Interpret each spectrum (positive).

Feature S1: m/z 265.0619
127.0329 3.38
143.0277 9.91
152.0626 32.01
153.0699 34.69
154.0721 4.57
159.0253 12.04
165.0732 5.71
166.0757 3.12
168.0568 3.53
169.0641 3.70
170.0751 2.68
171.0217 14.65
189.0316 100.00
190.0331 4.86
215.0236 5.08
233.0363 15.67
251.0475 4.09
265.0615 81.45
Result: [M+H]+ of C13H13O4P; best candidate, uncertain: methyl diphenyl phosphate, COP(=O)(Oc1ccccc1)Oc1ccccc1. Confidence 0.70. RT 5.0 min.
Peak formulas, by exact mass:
- 153.0699: C12H9+
- 171.0217: C7H8O3P+ (C6H6O lost)
- 189.0316: C7H10O4P+ (C6H4 lost)
- 233.0363: C12H10O3P+ (CH4O lost)
- 251.0475: C12H12O4P+ (CH2 lost)
- 265.0615: precursor
Chance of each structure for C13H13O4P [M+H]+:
- methyl diphenyl phosphate, COP(=O)(Oc1ccccc1)Oc1ccccc1: 70%
- other: 30%

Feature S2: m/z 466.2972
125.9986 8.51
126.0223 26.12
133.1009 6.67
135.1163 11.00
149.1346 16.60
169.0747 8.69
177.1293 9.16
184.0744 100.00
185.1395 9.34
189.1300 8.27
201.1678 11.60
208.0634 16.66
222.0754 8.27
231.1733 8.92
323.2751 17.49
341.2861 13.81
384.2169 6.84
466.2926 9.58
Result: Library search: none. Candidate ion formulas, none certain: C26H44NO4S+ (score 0.59, explains 96%). Assuming C26H44NO4S+: assigned ions: 384.2169 C20H34NO4S+, 231.1733 C16H23O+, 222.0754 C11H12NO4+, 208.0634 C7H14NO4S+, 201.1678 C12H25S+, 189.1300 C10H21OS+, 149.1346 C11H17+, 135.1163 C10H15+, 133.1009 C10H13+, 126.0223 C2H8NO3S+. RT 5.3 min.

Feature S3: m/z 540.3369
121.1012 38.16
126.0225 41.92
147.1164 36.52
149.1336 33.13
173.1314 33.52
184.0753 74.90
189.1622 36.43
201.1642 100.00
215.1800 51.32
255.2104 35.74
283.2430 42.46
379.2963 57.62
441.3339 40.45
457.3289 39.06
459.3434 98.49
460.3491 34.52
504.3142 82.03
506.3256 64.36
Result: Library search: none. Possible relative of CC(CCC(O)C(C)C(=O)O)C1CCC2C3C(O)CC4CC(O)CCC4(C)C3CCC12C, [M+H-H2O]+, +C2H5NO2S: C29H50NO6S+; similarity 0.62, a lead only. Candidate ion formulas, none certain: C29H50NO6S+ (score 0.14, explains 100%). Losses from the precursor: 2 H2O to 504.3142. Fragments with one fitting formula: 149.1336 C11H17+. RT 5.3 min.

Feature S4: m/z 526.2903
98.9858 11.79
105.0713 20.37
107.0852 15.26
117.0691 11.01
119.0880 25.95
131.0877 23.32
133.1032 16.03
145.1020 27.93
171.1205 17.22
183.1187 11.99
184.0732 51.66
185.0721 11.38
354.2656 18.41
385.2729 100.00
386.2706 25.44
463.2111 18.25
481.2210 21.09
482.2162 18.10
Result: Ion formula probably C27H45NO7P+. Class: Glycerophospholipids. Confidence 0.79. RT 5.7 min.
Peak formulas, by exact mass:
- 98.9858: H4O4P+
- 105.0713: C8H9+
- 107.0852: C8H11+
- 117.0691: C9H9+
- 133.1032: C10H13+
- 145.1020: C11H13+
- 183.1187: C14H15+
- 354.2656: C20H36NO4+

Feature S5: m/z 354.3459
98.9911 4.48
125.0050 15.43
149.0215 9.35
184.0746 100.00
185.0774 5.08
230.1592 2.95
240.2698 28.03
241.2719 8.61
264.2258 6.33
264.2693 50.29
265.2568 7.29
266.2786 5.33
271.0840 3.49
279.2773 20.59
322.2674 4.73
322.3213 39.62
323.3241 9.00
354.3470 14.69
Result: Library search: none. Candidate ion formulas, none certain: C21H44N3O+ (score 0.10, explains 48%). Losses from the precursor: CH4O to 322.3213. RT 6.4 min.

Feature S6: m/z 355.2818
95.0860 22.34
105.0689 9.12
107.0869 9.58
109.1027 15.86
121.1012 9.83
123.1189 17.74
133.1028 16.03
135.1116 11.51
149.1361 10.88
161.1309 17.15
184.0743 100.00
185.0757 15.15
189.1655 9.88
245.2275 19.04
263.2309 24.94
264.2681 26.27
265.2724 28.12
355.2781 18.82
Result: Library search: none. Formula: undetermined. Fragments with one fitting formula: 135.1116 C5H15N2O2+, 123.1189 C9H15+, 109.1027 C8H13+, 107.0869 C8H11+. RT 6.8 min.

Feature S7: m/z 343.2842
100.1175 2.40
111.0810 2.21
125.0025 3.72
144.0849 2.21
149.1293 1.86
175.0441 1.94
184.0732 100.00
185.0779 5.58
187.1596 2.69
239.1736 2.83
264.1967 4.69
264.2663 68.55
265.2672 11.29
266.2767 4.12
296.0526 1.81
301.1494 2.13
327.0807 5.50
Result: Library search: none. Candidate ion formulas, none certain: C21H35N4+ (score 0.08, explains 50%). RT 7.0 min.

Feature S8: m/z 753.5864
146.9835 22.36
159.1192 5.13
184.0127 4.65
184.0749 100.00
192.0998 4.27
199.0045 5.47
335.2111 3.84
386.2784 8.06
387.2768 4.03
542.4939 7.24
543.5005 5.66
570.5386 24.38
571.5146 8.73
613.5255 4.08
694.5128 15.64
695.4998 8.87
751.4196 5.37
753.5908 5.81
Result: Ion formula probably C43H82N2O6P+. Confidence 0.63. RT 7.4 min.
Peak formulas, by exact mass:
- 146.9835: C4H4O4P+
- 542.4939: C36H64NO2+
- 694.5128: C40H73NO6P+ (C3H9N lost)
- 753.5908: precursor

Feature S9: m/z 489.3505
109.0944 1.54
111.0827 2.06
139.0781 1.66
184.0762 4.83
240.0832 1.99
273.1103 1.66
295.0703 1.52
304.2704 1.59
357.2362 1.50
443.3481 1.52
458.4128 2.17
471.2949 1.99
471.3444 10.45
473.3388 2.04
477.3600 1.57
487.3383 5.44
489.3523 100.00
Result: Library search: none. Formula: undetermined. Losses from the precursor: H2O to 471.3444, CH2O2 to 443.3481. RT 7.5 min.

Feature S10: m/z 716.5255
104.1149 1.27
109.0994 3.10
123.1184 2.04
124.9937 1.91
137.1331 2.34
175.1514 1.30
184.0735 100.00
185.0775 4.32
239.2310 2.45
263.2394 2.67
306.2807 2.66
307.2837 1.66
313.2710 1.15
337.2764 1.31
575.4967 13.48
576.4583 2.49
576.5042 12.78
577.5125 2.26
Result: Ion formula probably C39H75NO8P+. This scan alone may not settle the call. Confidence 0.84. RT 7.9 min.

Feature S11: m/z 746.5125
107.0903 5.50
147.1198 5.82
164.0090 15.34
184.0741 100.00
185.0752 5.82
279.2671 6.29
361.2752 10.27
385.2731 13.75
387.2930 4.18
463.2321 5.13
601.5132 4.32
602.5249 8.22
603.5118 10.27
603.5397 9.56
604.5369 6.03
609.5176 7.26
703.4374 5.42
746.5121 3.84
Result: Ion formula probably C41H74NNaO7P+. Confidence 0.59. RT 8.0 min.

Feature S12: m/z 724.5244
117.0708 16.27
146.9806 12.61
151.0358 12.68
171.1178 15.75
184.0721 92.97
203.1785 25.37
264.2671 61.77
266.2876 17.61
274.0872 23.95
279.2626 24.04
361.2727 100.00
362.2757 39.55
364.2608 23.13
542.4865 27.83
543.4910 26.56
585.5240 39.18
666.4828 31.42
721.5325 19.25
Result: Ion formula probably C41H75NO7P+. Class: Glycerophospholipids. Confidence 0.76. RT 8.3 min.
Peak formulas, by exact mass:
- 117.0708: C9H9+
- 171.1178: C13H15+
- 203.1785: C15H23+
- 264.2671: C18H34N+
- 266.2876: C18H36N+
- 361.2727: C23H37O3+
- 585.5240: C39H69O3+
- 666.4828: C38H69NO6P+ (C3H6O lost)

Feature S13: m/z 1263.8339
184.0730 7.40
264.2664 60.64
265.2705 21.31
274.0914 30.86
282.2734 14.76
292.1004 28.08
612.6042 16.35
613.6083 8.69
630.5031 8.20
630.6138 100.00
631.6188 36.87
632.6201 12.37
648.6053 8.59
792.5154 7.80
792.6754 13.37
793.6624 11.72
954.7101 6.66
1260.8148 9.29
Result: Ion formula probably C65H119N2O21+. Some main peaks are unassigned, so the spectrum may be mixed. RT 8.4 min.

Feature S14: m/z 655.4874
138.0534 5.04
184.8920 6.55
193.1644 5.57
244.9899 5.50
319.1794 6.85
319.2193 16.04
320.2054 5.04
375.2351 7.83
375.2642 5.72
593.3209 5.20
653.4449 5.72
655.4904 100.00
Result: Ion formula probably C39H68NaO6+. This scan alone may not settle the call. RT 9.0 min.

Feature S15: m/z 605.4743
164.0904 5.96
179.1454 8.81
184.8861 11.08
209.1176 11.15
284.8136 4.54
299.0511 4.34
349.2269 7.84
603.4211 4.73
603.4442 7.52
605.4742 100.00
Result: Ion formula probably C37H65O6+. This scan alone may not settle the call. RT 9.0 min.

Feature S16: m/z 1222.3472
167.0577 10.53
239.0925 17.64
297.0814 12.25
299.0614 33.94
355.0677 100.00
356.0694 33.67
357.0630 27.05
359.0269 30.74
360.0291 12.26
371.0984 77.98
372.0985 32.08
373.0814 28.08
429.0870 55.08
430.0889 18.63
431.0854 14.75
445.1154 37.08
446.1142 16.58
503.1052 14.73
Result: Reads as siloxane background ion. Confidence 0.95. RT 9.2 min.

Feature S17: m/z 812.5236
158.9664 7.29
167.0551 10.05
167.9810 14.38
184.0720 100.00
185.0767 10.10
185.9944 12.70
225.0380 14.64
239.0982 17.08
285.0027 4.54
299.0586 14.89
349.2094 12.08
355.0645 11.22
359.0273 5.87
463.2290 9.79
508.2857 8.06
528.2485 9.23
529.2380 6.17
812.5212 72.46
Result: Ion formula probably C47H75NO8P+. RT 9.3 min.
Peak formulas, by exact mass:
- 185.9944: C6H5NO4P+
- 528.2485: C29H39NO6P+
- 529.2380: C29H38O7P+
- 812.5212: precursor

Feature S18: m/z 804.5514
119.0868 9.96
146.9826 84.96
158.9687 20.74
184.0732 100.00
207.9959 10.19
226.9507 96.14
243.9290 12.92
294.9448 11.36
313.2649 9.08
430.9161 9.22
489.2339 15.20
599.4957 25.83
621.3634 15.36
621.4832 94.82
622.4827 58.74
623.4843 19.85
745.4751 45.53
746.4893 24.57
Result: Likely the lipid PC 38:7 (C46H78NO8P, [M+H]+). Confidence 0.76. RT 12.2 min.
Peak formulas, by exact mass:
- 119.0868: C9H11+
- 146.9826: C4H4O4P+
- 158.9687: CH4O7P+
- 621.3634: C34H54O8P+
- 745.4751: C43H70O8P+ (C3H9N lost)

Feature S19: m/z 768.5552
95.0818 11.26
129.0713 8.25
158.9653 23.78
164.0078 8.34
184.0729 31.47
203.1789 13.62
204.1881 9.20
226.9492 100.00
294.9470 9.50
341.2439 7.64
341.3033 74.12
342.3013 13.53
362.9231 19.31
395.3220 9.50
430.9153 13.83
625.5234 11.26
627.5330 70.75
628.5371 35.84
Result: Ion formula C43H79NO8P+; adduct and structure open. Class: Glycerophospholipids. Confidence 0.98. RT 12.3 min.
Peak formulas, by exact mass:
- 129.0713: C10H9+
- 203.1789: C15H23+
- 341.3033: C21H41O3+
- 342.3013: C20H40NO3+
- 627.5330: C41H71O4+

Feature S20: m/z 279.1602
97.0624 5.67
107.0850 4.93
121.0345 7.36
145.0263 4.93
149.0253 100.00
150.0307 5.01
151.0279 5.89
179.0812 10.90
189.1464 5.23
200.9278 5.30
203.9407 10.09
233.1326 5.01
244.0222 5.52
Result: Ion C16H23O4+, likely [M+H]+ of C16H22O4; structure open. Class: Benzene and substituted derivatives. Confidence 0.87. RT 13.3 min.
Peak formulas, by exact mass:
- 107.0850: C8H11+
- 149.0253: C8H5O3+
Chance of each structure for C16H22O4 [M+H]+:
- Dibutyl phthalate, CCCCOC(=O)c1ccccc1C(=O)OCCCC: 9%
- Diisobutyl phthalate, CC(C)COC(=O)c1ccccc1C(=O)OCC(C)C: 3%
- other: 88%

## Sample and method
Source given for the study: animalia
Instrument: maXis
Preparation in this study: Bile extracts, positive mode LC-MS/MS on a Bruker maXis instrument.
Method: positive mode LC-MS/MS, maXis
Material: bile
Data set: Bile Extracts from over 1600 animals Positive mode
